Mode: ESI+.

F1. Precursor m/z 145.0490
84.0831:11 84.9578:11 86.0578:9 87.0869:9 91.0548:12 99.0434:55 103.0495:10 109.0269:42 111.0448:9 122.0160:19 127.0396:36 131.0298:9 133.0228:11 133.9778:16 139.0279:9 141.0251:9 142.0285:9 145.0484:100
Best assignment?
Ion formula probably C6H9O4+. RT 1.6 min.

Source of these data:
Acquired on: maXis 4G
Sample: run type: blank
Project: AMG Bloom Attack
Tags: bacteria, cultures, bloom
